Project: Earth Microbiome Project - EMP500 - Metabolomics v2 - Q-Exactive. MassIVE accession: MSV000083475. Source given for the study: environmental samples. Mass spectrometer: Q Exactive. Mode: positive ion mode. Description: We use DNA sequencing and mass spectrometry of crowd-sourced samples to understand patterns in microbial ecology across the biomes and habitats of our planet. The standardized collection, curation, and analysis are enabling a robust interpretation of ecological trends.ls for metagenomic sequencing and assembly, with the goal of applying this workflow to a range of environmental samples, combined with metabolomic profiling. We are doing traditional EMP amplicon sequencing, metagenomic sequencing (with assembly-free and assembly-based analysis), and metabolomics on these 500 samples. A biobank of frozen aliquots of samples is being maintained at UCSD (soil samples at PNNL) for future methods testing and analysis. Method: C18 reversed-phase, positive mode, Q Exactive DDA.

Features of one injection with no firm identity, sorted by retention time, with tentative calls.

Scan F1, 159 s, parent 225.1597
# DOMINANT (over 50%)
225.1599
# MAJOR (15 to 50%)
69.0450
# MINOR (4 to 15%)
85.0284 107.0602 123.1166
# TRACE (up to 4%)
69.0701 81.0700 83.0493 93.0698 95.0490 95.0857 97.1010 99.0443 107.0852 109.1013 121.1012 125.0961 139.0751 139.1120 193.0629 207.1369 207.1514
Tentatively 9-(1H-imidazol-3-ium-3-yl)nonanoic acid, O=C(O)CCCCCCCC[n+]1cc[nH]c1 (C12H20N2O2, [M+H]+).
Structure candidates for C12H21N2O2 [M+H]+, most likely first: 9-(1H-imidazol-3-ium-3-yl)nonanoic acid, O=C(O)CCCCCCCC[n+]1cc[nH]c1, p=0.52 | other, p=0.48
Peaks: 69.0450 = C3H5N2+ | 69.0701 = C5H9+ | 83.0493 = C5H7O+ | 85.0284 = C4H5O2+ | 93.0698 = C7H9+ | 95.0490 = C6H7O+ | 95.0857 = C7H11+ | 107.0602 = C6H7N2+ | 109.1013 = C8H13+ | 121.1012 = C9H13+ | 123.1166 = C9H15+ | 139.0751 = C8H11O2+ | 139.1120 = C9H15O+ | 225.1599 = precursor

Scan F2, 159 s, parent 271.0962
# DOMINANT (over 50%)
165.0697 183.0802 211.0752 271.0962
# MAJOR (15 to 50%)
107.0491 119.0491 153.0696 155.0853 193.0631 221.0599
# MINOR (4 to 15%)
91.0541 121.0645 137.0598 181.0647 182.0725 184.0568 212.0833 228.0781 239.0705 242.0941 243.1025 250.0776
[M+H]+ of C16H14O4; a weak lead is COc1cc(C=Cc2ccc(O)c(C=O)c2)ccc1O or something close to it. Likely class: Stilbenes.
Structure candidates for C16H14O4 [M+H]+, most likely first: COc1cc(C=Cc2ccc(O)c(C=O)c2)ccc1O, p=0.12 | COc1cc(C=Cc2ccc(O)cc2)cc(C=O)c1O (in silico), p=0.05 | other, p=0.83
Peaks: 91.0541 = C7H7+ | 107.0491 = C7H7O+ | 119.0491 = C8H7O+ | 121.0645 = C8H9O+ | 137.0598 = C8H9O2+ | 153.0696 = C12H9+ | 155.0853 = C12H11+ | 165.0697 = C13H9+ | 181.0647 = C13H9O+ | 183.0802 = C13H11O+ | 211.0752 = C14H11O2+ | 212.0833 = C14H12O2+• | 221.0599 = C15H9O2+ | 228.0781 = C14H12O3+• | 239.0705 = C15H11O3+ | 242.0941 = C15H14O3+• | 271.0962 = precursor

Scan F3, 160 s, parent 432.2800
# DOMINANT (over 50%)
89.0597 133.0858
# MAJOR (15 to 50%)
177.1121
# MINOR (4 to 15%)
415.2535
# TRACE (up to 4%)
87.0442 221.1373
[M+NH4]+ of C18H38O10, probably Nonaethylene glycol, OCCOCCOCCOCCOCCOCCOCCOCCOCCO. Likely class: Organooxygen compounds.
Structure candidates for C18H38O10 [M+NH4]+, most likely first: Nonaethylene glycol, OCCOCCOCCOCCOCCOCCOCCOCCOCCO, p=0.88 | other, p=0.12
Peaks: 89.0597 = C4H9O2+ | 133.0858 = C6H13O3+ | 177.1121 = C8H17O4+ | 415.2535 = C18H39O10+

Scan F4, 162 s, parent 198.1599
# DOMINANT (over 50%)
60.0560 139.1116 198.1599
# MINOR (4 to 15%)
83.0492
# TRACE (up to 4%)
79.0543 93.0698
C10H20N3O+; most likely C10H19N3O as [M+H]+. No structure assigned.
Peaks: 83.0492 = C5H7O+ | 139.1116 = C9H15O+ | 198.1599 = precursor

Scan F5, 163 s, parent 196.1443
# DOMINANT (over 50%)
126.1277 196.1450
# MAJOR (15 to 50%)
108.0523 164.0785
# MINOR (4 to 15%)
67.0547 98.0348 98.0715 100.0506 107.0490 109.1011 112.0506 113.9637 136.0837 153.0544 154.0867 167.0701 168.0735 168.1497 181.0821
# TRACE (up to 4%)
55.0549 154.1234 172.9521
C10H18N3O+; most likely C10H17N3O as [M+H]+. No structure assigned.
Peaks: 67.0547 = C5H7+ | 98.0348 = C3H4N3O+ | 98.0715 = C4H8N3+ | 100.0506 = C3H6N3O+ | 107.0490 = C7H7O+ | 109.1011 = C8H13+ | 112.0506 = C4H6N3O+ | 126.1277 = C8H16N+ | 168.1497 = C9H18N3+ | 196.1450 = precursor

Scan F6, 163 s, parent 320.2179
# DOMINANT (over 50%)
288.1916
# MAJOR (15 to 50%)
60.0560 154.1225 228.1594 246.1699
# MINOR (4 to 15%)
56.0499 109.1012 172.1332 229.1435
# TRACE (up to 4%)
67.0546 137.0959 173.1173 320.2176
Ion formula probably C14H30N3O5+.
Peaks: 56.0499 = C3H6N+ | 109.1012 = C8H13+ | 154.1225 = C9H16NO+ | 172.1332 = C9H18NO2+ | 228.1594 = C12H22NO3+ | 229.1435 = C12H21O4+ | 246.1699 = C12H24NO4+ | 288.1916 = C13H26N3O4+ | 320.2176 = precursor

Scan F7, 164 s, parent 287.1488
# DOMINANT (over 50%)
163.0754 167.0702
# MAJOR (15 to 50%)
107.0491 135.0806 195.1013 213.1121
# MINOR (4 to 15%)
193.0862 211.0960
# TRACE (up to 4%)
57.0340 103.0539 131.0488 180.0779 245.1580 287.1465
Tentatively COc1cc(CCCO)cc(OC)c1OC(CO)CO (C14H22O6, [M+H]+). Likely class: Benzene and substituted derivatives.
Structure candidates for C14H22O6 [M+H]+, most likely first: COc1cc(CCCO)cc(OC)c1OC(CO)CO, p=0.68 | other, p=0.32
Peaks: 107.0491 = C7H7O+ | 135.0806 = C9H11O+ | 167.0702 = C9H11O3+ | 193.0862 = C11H13O3+ | 195.1013 = C11H15O3+ | 211.0960 = C11H15O4+ | 213.1121 = C11H17O4+ | 287.1465 = precursor

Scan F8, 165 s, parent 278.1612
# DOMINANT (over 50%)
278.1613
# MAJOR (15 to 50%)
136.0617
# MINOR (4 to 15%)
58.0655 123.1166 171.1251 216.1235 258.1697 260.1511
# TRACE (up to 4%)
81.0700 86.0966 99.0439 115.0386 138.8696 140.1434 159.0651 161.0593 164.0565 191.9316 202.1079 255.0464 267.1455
Mass differences fit H2O to 260.1511. Tentative formulas, best first: C13H20N5O2+ 0.89. If right, neutral C13H19N5O2, [M+H]+. Assuming C13H20N5O2+: fragments: 260.1511 C13H18N5O+, 216.1235 C11H14N5+, 202.1079 C10H12N5+, 164.0565 C6H6N5O+, 161.0593 C10H9O2+, 140.1434 C9H18N+, 136.0617 C5H6N5+, 123.1166 C9H15+, 99.0439 C5H7O2+, 86.0966 C5H12N+, 81.0700 C6H9+, 58.0655 C3H8N+.

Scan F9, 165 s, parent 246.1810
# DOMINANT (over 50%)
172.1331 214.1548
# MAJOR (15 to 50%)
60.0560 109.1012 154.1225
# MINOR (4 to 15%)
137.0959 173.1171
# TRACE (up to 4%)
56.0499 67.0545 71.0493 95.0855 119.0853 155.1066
C11H24N3O3+; most likely C11H23N3O3 as [M+H]+. No structure assigned.
Peaks: 109.1012 = C8H13+ | 137.0959 = C9H13O+ | 154.1225 = C9H16NO+ | 172.1331 = C9H18NO2+ | 173.1171 = C9H17O3+ | 214.1548 = C10H20N3O2+

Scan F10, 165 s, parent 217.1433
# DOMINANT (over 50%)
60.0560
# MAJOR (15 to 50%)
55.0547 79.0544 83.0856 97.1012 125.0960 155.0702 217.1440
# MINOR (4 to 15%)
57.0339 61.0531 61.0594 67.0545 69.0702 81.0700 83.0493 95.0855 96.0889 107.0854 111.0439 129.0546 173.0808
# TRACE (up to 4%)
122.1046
A weak lead: MG 8:1, C11H20O4, [M+H]+.
Peaks: 55.0547 = C4H7+ | 57.0339 = C3H5O+ | 67.0545 = C5H7+ | 69.0702 = C5H9+ | 79.0544 = C6H7+ | 81.0700 = C6H9+ | 83.0493 = C5H7O+ | 83.0856 = C6H11+ | 95.0855 = C7H11+ | 97.1012 = C7H13+ | 107.0854 = C8H11+ | 111.0439 = C6H7O2+ | 125.0960 = C8H13O+ | 129.0546 = C6H9O3+ | 155.0702 = C8H11O3+ | 173.0808 = C8H13O4+ | 217.1440 = precursor

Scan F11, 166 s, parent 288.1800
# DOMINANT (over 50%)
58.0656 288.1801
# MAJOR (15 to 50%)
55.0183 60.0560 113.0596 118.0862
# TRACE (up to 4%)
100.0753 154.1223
Ion formula probably C14H26NO5+.
Peaks: 55.0183 = C3H3O+ | 58.0656 = C3H8N+ | 113.0596 = C6H9O2+ | 118.0862 = C5H12NO2+ | 288.1801 = precursor

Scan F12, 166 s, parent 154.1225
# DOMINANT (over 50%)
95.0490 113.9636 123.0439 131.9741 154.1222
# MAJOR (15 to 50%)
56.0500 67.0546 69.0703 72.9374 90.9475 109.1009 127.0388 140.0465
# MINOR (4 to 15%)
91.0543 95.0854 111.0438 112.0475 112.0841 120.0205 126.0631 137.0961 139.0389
Ion formula probably C9H16NO+. This scan alone may not settle the call. Some main peaks are unassigned, so the spectrum may be mixed.

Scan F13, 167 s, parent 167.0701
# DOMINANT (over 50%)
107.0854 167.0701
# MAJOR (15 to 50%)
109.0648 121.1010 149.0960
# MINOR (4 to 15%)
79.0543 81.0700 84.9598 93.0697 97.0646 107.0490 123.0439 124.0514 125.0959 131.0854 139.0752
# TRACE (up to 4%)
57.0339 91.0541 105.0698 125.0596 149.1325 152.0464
C9H11O3+; most likely C9H10O3 as [M+H]+. No structure assigned.
Peaks: 57.0339 = C3H5O+ | 79.0543 = C6H7+ | 81.0700 = C6H9+ | 91.0541 = C7H7+ | 93.0697 = C7H9+ | 97.0646 = C6H9O+ | 105.0698 = C8H9+ | 107.0490 = C7H7O+ | 109.0648 = C7H9O+ | 123.0439 = C7H7O2+ | 125.0596 = C7H9O2+ | 139.0752 = C8H11O2+ | 167.0701 = precursor

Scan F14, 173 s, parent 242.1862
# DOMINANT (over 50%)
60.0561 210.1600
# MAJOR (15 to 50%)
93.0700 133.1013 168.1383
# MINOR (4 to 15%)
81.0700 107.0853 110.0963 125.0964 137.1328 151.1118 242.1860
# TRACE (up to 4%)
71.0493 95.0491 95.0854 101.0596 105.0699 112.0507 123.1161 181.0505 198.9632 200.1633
Ion formula probably C12H24N3O2+. Another ion of the same compound would help confirm this.
Peaks: 81.0700 = C6H9+ | 93.0700 = C7H9+ | 107.0853 = C8H11+ | 110.0963 = C7H12N+ | 125.0964 = C8H13O+ | 133.1013 = C10H13+ | 137.1328 = C10H17+ | 151.1118 = C10H15O+ | 168.1383 = C10H18NO+ | 210.1600 = C11H20N3O+ | 242.1860 = precursor

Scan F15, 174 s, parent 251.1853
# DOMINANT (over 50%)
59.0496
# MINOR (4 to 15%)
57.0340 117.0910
Tentatively Tetrapropylene glycol, CC(O)COC(C)COC(C)COC(C)CO (C12H26O5, [M+H]+). Likely class: Organooxygen compounds.
Structure candidates for C12H26O5 [M+H]+, most likely first: Tetrapropylene glycol, CC(O)COC(C)COC(C)COC(C)CO, p=0.54 | CC(O)COCC(C)OC(C)COCC(C)O, p=0.07 | 1-[2-[2-(2-hydroxypropoxy)propoxy]propoxy]propan-2-ol, CC(O)COCC(C)OCC(C)OCC(C)O, p=0.06 | 3-[3-[3-(3-hydroxypropoxy)propoxy]propoxy]propan-1-ol, OCCCOCCCOCCCOCCCO, p=0.04 | other, p=0.29
Peaks: 57.0340 = C3H5O+ | 59.0496 = C3H7O+ | 117.0910 = C6H13O2+
